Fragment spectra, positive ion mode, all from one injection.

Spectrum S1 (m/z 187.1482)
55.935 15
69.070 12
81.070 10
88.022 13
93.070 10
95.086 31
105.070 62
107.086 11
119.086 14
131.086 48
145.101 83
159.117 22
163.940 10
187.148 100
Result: Low-mass fragments fit 131.086 C10H11+, 119.086 C9H11+, 107.086 C8H11+, 105.070 C8H9+, 95.086 C7H11+, 93.070 C7H9+, 81.070 C6H9+, 69.070 C5H9+. Retention time: 302 s.

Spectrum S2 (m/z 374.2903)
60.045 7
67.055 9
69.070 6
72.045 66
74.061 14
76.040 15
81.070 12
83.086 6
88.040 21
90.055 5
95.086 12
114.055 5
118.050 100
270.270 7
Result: Low-mass fragments fit 118.050 C4H8NO3+, 95.086 C7H11+, 88.040 C3H6NO2+, 83.086 C6H11+, 81.070 C6H9+, 76.040 C2H6NO2+, 74.061 C3H8NO+, 72.045 C3H6NO+, 69.070 C5H9+, 67.055 C5H7+, 60.045 C2H6NO+. Retention time: 304 s.

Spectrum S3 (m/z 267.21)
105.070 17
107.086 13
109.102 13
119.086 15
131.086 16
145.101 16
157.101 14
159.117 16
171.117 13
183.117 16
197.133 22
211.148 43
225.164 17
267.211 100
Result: Low-mass fragments fit 171.117 C13H15+, 157.101 C12H13+, 131.086 C10H11+, 119.086 C9H11+, 109.102 C8H13+, 107.086 C8H11+, 105.070 C8H9+. Retention time: 305 s.

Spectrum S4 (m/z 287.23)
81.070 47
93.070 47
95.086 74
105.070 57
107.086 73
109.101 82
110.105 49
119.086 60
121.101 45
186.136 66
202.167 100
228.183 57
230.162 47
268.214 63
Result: Low-mass fragments fit 81.070 C6H9+. Retention time: 306 s.

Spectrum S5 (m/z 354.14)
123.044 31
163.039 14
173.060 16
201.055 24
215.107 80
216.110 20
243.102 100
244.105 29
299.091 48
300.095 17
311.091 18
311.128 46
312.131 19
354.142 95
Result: Best ion formula, uncertain: C21H21O5+. What was isolated is the M+1 isotope of that ion. Confidence 0.70. Retention time: 307 s.

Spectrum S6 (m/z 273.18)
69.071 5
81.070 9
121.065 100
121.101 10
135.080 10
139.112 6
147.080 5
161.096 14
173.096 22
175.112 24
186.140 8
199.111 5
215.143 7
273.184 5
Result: Low-mass fragments fit 81.070 C6H9+, 69.071 C5H9+. Retention time: 307 s.

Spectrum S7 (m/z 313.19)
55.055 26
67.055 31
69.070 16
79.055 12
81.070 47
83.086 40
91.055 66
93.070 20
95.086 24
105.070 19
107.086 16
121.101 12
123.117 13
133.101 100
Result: Low-mass fragments fit 107.086 C8H11+, 105.070 C8H9+, 95.086 C7H11+, 93.070 C7H9+, 91.055 C7H7+, 83.086 C6H11+, 81.070 C6H9+, 79.055 C6H7+, 69.070 C5H9+, 67.055 C5H7+, 55.055 C4H7+. Retention time: 307 s.

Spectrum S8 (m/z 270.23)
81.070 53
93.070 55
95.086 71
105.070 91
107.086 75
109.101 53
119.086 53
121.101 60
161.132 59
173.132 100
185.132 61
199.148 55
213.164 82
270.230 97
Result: Not annotated. Retention time: 313 s.

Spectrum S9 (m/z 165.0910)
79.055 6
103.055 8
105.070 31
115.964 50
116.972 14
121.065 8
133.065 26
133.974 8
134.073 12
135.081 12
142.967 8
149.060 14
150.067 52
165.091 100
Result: Low-mass fragments fit 105.070 C8H9+, 103.055 C8H7+, 79.055 C6H7+. Retention time: 315 s.

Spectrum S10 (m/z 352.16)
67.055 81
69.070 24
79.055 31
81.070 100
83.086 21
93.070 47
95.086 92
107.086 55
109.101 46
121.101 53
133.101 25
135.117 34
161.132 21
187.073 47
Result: Low-mass fragments fit 109.101 C8H13+, 107.086 C8H11+, 95.086 C7H11+, 93.070 C7H9+, 83.086 C6H11+, 81.070 C6H9+, 79.055 C6H7+, 69.070 C5H9+, 67.055 C5H7+. Retention time: 316 s.

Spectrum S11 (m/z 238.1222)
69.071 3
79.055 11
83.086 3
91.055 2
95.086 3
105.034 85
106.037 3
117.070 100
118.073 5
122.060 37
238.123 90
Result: Low-mass fragments fit 122.060 C7H8NO+, 117.070 C9H9+, 79.055 C6H7+. Retention time: 323 s.

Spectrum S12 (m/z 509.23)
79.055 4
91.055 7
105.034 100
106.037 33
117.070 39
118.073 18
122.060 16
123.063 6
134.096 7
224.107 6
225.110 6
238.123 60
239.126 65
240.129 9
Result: Low-mass fragments fit 134.096 C9H12N+, 117.070 C9H9+, 91.055 C7H7+. Retention time: 324 s.

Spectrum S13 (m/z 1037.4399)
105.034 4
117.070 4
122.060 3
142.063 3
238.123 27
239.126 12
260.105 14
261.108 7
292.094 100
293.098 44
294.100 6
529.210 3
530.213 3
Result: Best ion formula, uncertain: C64H60N4NaO8+. What was isolated is the M+2 isotope of that ion. Confidence 0.71. Retention time: 324 s.

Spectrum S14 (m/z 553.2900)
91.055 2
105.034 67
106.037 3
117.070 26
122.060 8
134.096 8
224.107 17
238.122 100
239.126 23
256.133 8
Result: Ion C34H38N3O4+, likely [M+NH4]+ of C34H34N2O4; structure open. What was isolated is the M+1 isotope of that ion. Confidence 0.75. Retention time: 325 s.

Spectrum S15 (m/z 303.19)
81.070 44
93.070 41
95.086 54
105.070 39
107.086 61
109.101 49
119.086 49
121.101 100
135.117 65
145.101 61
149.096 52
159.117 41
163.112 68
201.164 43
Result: Low-mass fragments fit 119.086 C9H11+, 109.101 C8H13+, 107.086 C8H11+, 105.070 C8H9+, 95.086 C7H11+, 93.070 C7H9+, 81.070 C6H9+. Retention time: 330 s.

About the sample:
Species: Euphorbiaceae
MS platform: Q-Exactive Plus
Preparation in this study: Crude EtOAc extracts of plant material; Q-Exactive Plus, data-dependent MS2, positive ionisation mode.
Sample metadata: method: Q-Exactive Plus, ddMS2, positive mode; material: plant crude extract; setting: New Caledonia; extract: ethyl acetate
Study: New Caledonian Euphorbiaceae part1
Tags: euphorbiaceae, new-caledonia
